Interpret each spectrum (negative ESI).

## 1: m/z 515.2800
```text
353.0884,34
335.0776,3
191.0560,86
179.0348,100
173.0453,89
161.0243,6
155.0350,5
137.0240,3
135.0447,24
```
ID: Small ions: 155.0350 C7H7O4-. The spectrum may be mixed. RT 4.0 min. CE 30.

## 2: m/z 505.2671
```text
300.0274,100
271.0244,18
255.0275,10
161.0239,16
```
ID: Tentative composition C24H41O11-. This scan alone may not settle the call. Some main peaks are unassigned, so the spectrum may be mixed. The spectrum may be mixed. RT 4.0 min. CE 30.

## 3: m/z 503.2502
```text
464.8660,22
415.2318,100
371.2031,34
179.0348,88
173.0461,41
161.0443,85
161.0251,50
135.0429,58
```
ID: Tentative composition C24H39O11-. This scan alone may not settle the call. Confidence 0.87. RT 4.0 min. CE 30.
Peak assignments: 415.2318 C21H35O8- (loss of C3H4O3); 179.0348 C9H7O4-; 173.0461 C7H9O5-; 161.0251 C9H5O3-

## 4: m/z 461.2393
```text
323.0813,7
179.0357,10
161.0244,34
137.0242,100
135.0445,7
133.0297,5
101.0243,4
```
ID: Tentative composition C22H37O10-. This ion alone may not settle the call. Confidence 0.67. The spectrum may be mixed. RT 4.0 min. CE 30.
Peak assignments: 179.0357 C9H7O4-; 161.0244 C9H5O3-; 137.0242 C7H5O3-; 135.0445 C8H7O2-; 133.0297 C8H5O2-; 101.0243 C4H5O3-

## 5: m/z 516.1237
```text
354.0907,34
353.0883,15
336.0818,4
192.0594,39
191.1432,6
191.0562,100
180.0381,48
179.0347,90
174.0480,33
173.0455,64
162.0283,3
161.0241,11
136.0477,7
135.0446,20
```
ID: [M-H]- of C25H24O12, probably 3,4-di-O-caffeoylquinic acid, O=C(C=Cc1ccc(O)c(O)c1)OC1CC(O)(C(=O)O)CC(O)C1OC(=O)C=Cc1ccc(O)c(O)c1. Class: Organooxygen compounds. What was isolated is the M+1 isotope of that ion. Confidence 0.74. RT 4.1 min. CE 30.

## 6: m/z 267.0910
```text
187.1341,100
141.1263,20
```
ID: Likely formula C10H20O6S ([M-H]-, ion C10H19O6S-). Confidence 0.74. RT 4.1 min. CE 30.
Peak assignments: 187.1341 C10H19O3- (loss of SO3)

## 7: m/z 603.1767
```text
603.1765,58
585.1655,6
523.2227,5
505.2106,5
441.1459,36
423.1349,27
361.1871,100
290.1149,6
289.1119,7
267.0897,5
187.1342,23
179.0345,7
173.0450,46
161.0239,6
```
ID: Likely formula C26H36O14S ([M-H]-, ion C26H35O14S-). Confidence 0.83. RT 4.1 min. CE 30.
Peak assignments: 603.1765 C26H35O14S- (precursor); 585.1655 C26H33O13S- (loss of H2O); 361.1871 C17H29O8-; 289.1119 C13H21O5S-; 267.0897 C10H19O6S-; 187.1342 C10H19O3-; 179.0345 C9H7O4-; 173.0450 C7H9O5-; 161.0239 C9H5O3-

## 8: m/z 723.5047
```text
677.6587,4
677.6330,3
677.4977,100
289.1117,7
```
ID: Precursor loses CH2O2 to 677.4977. RT 4.1 min. CE 30.

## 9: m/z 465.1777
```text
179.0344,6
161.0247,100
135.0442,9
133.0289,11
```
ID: Likely formula C23H30O10 ([M-H]-, ion C23H29O10-). Class: Cinnamic acids and derivatives. Confidence 0.82. RT 4.2 min. CE 30.
Peak assignments: 179.0344 C9H7O4-; 161.0247 C9H5O3-; 135.0442 C8H7O2-; 133.0289 C8H5O2-

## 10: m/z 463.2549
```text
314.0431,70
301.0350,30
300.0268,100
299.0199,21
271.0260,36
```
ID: Tentative composition C22H39O10-. This scan alone may not settle the call. Some main peaks are unassigned, so the spectrum may be mixed. RT 4.2 min. CE 30.

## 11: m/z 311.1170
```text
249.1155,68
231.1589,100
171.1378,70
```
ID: Likely formula C12H24O7S ([M-H]-, ion C12H23O7S-). Confidence 0.86. RT 4.2 min. CE 30.
Structure candidates for C12H24O7S [M-H]-, most likely first: CC(CCCCCCCC(O)CC(=O)O)OS(=O)(=O)O (in silico): 0.14; CC(C)CCCC(CCC(O)CC(=O)O)OS(=O)(=O)O (in silico): 0.03; something else: 0.83
Peak assignments: 249.1155 C11H21O4S- (loss of CH2O3); 231.1589 C12H23O4- (loss of SO3); 171.1378 C10H19O2- (loss of C2H4O5S)

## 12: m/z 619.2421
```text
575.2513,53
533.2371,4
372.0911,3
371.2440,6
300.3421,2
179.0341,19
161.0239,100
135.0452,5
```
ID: Tentative composition C31H39O13-. Confidence 0.60. The spectrum may be mixed. RT 4.2 min. CE 30.
Peak assignments: 575.2513 C30H39O11- (loss of CO2); 533.2371 C28H37O10- (loss of C3H2O3); 179.0341 C9H7O4-; 161.0239 C9H5O3-; 135.0452 C8H7O2-

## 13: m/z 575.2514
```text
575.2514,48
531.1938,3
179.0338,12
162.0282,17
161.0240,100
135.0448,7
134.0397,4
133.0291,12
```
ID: Likely formula C30H40O11 ([M-H]-, ion C30H39O11-). Confidence 0.84. RT 4.3 min. CE 30.
Peak assignments: 575.2514 C30H39O11- (precursor); 179.0338 C9H7O4-; 161.0240 C9H5O3-; 135.0448 C8H7O2-; 133.0291 C8H5O2-

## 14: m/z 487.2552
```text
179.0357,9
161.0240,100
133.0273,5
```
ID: Tentative composition C24H39O10-. Confidence 0.60. RT 4.3 min. CE 30.
Peak assignments: 179.0357 C9H7O4-; 161.0240 C9H5O3-

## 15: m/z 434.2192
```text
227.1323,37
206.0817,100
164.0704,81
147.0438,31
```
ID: Tentative composition C23H32NO7-. RT 4.3 min. CE 30.

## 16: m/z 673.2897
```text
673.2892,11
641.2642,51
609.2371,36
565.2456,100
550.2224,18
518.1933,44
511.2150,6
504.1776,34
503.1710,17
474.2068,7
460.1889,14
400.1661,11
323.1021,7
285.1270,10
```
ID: Likely formula C36H42N4O9 ([M-H]-, ion C36H41N4O9-). Class: Tetrapyrroles and derivatives. Confidence 0.89. RT 4.3 min. CE 30.
Peak assignments: 673.2892 C36H41N4O9- (precursor); 609.2371 C34H33N4O7- (loss of C2H8O2); 550.2224 C34H32NO6- (loss of C2H9N3O3); 518.1933 C28H28N3O7- (loss of C8H13NO2); 504.1776 C27H26N3O7- (loss of C9H15NO2); 503.1710 C29H27O8- (loss of C7H14N4O); 474.2068 C32H28NO3- (loss of C4H13N3O6); 400.1661 C24H22N3O3-; 323.1021 C18H15N2O4-

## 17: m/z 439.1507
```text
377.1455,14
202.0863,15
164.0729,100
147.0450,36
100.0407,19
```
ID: Candidate ion formulas, none certain: C24H24FN2O3S- 0.68. Top candidate: [M-H]- of C24H25FN2O3S. Under C24H24FN2O3S-: assigned ions: 202.0863 C12H12NO2-, 164.0729 C6H11FNO3-, 147.0450 C9H7O2-, 100.0407 C4H6NO2-. RT 4.3 min. CE 30.

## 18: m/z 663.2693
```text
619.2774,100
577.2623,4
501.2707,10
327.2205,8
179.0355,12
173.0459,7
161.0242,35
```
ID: Tentative composition C33H43O14-. Confidence 0.80. RT 4.3 min. CE 30.
Peak assignments: 619.2774 C32H43O12- (loss of CO2); 179.0355 C9H7O4-; 173.0459 C7H9O5-; 161.0242 C9H5O3-

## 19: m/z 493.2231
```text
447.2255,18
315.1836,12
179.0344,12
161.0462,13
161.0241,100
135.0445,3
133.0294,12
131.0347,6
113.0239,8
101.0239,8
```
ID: Small ions: 113.0239 C5H5O3-, 101.0239 C4H5O3-. RT 4.4 min. CE 30.

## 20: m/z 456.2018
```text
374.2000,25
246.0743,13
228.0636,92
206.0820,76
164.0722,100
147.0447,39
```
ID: Likely formula C23H33NO7 ([M+Na-2H]-, ion C23H31NNaO7-). Class: Carboxylic acids and derivatives. This ion alone may not settle the call. Confidence 0.72. RT 4.4 min. CE 30.
Peak assignments: 246.0743 C11H13NNaO4-; 228.0636 C11H11NNaO3-; 206.0820 C11H12NO3-; 164.0722 C9H10NO2-; 147.0447 C9H7O2-

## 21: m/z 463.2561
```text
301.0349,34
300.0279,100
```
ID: Tentative composition C22H39O10-. This scan alone may not settle the call. Some main peaks are unassigned, so the spectrum may be mixed. RT 4.4 min. CE 30.

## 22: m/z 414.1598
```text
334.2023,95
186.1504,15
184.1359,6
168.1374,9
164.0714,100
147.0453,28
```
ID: Likely formula C19H29NO7S ([M-H]-, ion C19H28NO7S-). Class: Carboxylic acids and derivatives. Confidence 0.89. RT 4.4 min. CE 30.
Structure candidates for C19H29NO7S [M-H]-, most likely first: O=C(CCCCCCCCCOS(=O)(=O)O)NC(Cc1ccccc1)C(=O)O (in silico): 0.14; something else: 0.86
Peak assignments: 334.2023 C19H28NO4- (loss of SO3); 186.1504 C10H20NO2-; 164.0714 C9H10NO2-; 147.0453 C9H7O2-

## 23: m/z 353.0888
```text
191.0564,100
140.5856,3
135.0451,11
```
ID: [M-H]- of C16H18O9, probably Chlorogenic Acid, O=C(C=Cc1ccc(O)c(O)c1)OC1CC(O)(C(=O)O)CC(O)C1O. Confidence 0.78. RT 4.4 min. CE 30.
Structure candidates for C16H18O9 [M-H]-, most likely first: Chlorogenic Acid, O=C(C=Cc1ccc(O)c(O)c1)OC1CC(O)(C(=O)O)CC(O)C1O: 0.78; Cryptochlorogenic acid, O=C(C=Cc1ccc(O)c(O)c1)OC1C(O)CC(O)(C(=O)O)CC1O: 0.07; 1-Caffeoylquinic acid, O=C(C=Cc1ccc(O)c(O)c1)OC1(C(=O)O)CC(O)C(O)C(O)C1: 0.04; something else: 0.11
Peak assignments: 191.0564 C7H11O6- quinate; 135.0451 C8H7O2- from *C=Cc1ccc(O)c(O)c1

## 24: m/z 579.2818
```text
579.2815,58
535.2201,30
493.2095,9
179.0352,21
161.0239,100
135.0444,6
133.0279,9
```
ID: Tentatively CC(C)C1(O)CCC2(C)C(OC3OC(COC(=O)C=Cc4ccc(O)c(O)c4)C(O)C(O)C3O)CCC(C)(O)C2C1 or a related isomer (C30H44O11, [M-H]-). Class: Prenol lipids. Confidence 0.51. The spectrum may be mixed. RT 4.4 min. CE 30.
Structure candidates for C30H44O11 [M-H]-, most likely first: CC(C)C1(O)CCC2(C)C(OC3OC(COC(=O)C=Cc4ccc(O)c(O)c4)C(O)C(O)C3O)CCC(C)(O)C2C1: 0.32; CC(C)C1CCC2(C)C(O)CCC(C)(O)C2C1OC1OC(COC(=O)C=Cc2ccc(O)c(O)c2)C(O)C(O)C1O (in silico): 0.04; something else: 0.64
Peak assignments: 579.2815 C30H43O11- (precursor); 535.2201 C27H35O11- (loss of C3H8); 493.2095 C25H33O10- (loss of C5H10O); 179.0352 C9H7O4-; 161.0239 C9H5O3-; 135.0444 C8H7O2-

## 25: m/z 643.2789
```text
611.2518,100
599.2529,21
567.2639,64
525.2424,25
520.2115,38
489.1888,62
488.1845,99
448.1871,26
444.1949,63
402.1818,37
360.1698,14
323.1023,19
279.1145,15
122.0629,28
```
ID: Likely formula C35H40N4O8 ([M-H]-, ion C35H39N4O8-). Class: Tetrapyrroles and derivatives. Confidence 0.76. RT 4.4 min. CE 30.
Structure candidates for C35H40N4O8 [M-H]-, most likely first: C=CC1=C(C)C(Cc2[nH]c(C3c4[nH]c(Cc5[nH]c(C=O)c(C)c5CCO)c(C)c4C(=O)C3C(=O)OC)c(CCC(=O)O)c2C)NC1=O: 0.30; something else: 0.70
Peak assignments: 611.2518 C34H35N4O7- (loss of CH4O); 599.2529 C33H35N4O7- (loss of C2H4O); 520.2115 C33H30NO5- (loss of C2H9N3O3); 489.1888 C27H27N3O6-•; 488.1845 C32H26NO4- (loss of C3H13N3O4); 448.1871 C25H26N3O5- (loss of C10H13NO3); 402.1818 C24H24N3O3-; 360.1698 C22H22N3O2-; 323.1023 C18H15N2O4-; 279.1145 C17H15N2O2-

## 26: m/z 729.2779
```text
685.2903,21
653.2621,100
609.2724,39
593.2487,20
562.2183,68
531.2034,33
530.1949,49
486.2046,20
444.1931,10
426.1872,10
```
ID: Likely formula C38H42N4O11 ([M-H]-, ion C38H41N4O11-). Confidence 0.81. RT 4.4 min. CE 30.
Structure candidates for C38H42N4O11 [M-H]-, most likely first: C=CC1=C(C)C(Cc2[nH]c(C3c4[nH]c(Cc5[nH]c(C=O)c(C)c5CCOC(=O)CC(=O)O)c(C)c4C(=O)C3C(=O)OC)c(CCC(=O)O)c2C)NC1=O (in silico): 0.17; something else: 0.83
Peak assignments: 653.2621 C36H37N4O8- (loss of C2H4O3); 593.2487 C32H37N2O9- (loss of C6H4N2O2); 562.2183 C30H32N3O8- (loss of C8H9NO3); 444.1931 C26H26N3O4-

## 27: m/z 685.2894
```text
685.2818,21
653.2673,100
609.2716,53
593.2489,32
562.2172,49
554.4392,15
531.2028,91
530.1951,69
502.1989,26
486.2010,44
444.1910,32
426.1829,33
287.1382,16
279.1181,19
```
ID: Likely formula C37H42N4O9 ([M-H]-, ion C37H41N4O9-). Class: Tetrapyrroles and derivatives. Confidence 0.83. RT 4.4 min. CE 30.
Structure candidates for C37H42N4O9 [M-H]-, most likely first: C=CC1=C(C)C(Cc2[nH]c(C3c4[nH]c(Cc5[nH]c(C=O)c(C)c5CCOC(C)=O)c(C)c4C(=O)C3C(=O)OC)c(CCC(=O)O)c2C)NC1=O (in silico): 0.20; something else: 0.80
Peak assignments: 685.2818 C37H41N4O9- (precursor); 609.2716 C35H37N4O6- (loss of C2H4O3); 593.2489 C32H37N2O9- (loss of C5H4N2); 562.2172 C30H32N3O8- (loss of C7H9NO); 531.2028 C31H31O8- (loss of C6H10N4O); 502.1989 C28H28N3O6- (loss of C9H13NO3); 486.2010 C28H28N3O5- (loss of C9H13NO4); 444.1910 C26H26N3O4-; 426.1829 C26H24N3O3-; 287.1382 C13H21NO6-•

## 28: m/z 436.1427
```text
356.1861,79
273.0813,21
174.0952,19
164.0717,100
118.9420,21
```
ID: Likely formula C19H29NO7S ([M+Na-2H]-, ion C19H27NNaO7S-). Class: Carboxylic acids and derivatives. This ion alone may not settle the call. Confidence 0.82. RT 4.4 min. CE 30.
Peak assignments: 273.0813 C13H16NNaO2S-•; 174.0952 C8H16NOS-; 164.0717 C9H10NO2-

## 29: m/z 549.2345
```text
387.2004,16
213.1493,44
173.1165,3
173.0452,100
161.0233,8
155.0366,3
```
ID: Likely formula C28H38O11 ([M-H]-, ion C28H37O11-). Confidence 0.72. RT 4.5 min. CE 30.
Peak assignments: 387.2004 C19H31O8- (loss of C9H6O3); 213.1493 C12H21O3-; 173.0452 C7H9O5-; 161.0233 C9H5O3-

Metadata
Source: Ipomoea batatas
Mass spectrometer: Shimadzu LCMS-9030
Preparation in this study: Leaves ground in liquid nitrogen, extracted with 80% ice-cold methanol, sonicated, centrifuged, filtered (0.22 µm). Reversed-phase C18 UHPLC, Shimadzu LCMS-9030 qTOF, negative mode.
Strain: Blesbok
Extract: 80% methanol
Method: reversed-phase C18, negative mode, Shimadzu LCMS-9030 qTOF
Material: leaves
Run details: sample source: leaves Biological Replication
Title: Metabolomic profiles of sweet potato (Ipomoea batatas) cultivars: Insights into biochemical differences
